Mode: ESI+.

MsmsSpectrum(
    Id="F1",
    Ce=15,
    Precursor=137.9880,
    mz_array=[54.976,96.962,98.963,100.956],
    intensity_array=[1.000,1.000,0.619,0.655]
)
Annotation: Likely inorganic or metal-containing ion. A better scan would help confirm this. (p = 0.78). RT 14.9 min.

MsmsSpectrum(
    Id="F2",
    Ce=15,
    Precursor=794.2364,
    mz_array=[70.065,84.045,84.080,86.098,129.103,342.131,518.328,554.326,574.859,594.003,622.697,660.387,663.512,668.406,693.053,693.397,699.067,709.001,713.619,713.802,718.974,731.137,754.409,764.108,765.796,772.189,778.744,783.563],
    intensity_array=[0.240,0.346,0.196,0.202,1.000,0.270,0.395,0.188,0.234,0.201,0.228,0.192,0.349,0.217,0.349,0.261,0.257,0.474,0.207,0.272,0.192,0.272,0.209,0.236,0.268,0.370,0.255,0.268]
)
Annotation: No annotation. The spectrum may be mixed. RT 14.7 min.

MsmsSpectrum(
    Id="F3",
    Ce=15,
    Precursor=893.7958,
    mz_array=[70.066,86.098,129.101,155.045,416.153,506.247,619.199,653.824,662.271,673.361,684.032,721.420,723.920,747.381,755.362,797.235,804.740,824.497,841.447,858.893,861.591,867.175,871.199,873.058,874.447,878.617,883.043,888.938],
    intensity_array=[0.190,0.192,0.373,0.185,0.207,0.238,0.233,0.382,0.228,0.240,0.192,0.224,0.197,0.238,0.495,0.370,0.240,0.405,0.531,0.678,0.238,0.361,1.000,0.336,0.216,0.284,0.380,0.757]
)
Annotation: Unknown. The spectrum may be mixed. RT 14.8 min.

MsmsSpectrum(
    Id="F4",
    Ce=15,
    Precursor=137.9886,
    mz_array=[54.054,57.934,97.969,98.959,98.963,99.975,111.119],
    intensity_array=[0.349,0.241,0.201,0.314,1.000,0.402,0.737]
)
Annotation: Likely inorganic or metal-containing ion. A better scan would help confirm this. (p = 0.78). RT 14.8 min.

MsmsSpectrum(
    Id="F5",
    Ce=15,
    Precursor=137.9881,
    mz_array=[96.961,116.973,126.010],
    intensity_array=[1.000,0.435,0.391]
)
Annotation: Likely inorganic or metal-containing ion. A better scan would help confirm this. (p = 0.78). RT 15.0 min.

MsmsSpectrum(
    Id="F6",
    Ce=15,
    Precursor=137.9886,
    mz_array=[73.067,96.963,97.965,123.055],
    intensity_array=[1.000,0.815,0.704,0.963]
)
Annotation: Likely inorganic or metal-containing ion. A better scan would help confirm this. (p = 0.78). RT 14.8 min.

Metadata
MS platform: Waters SYNAPT G2-S
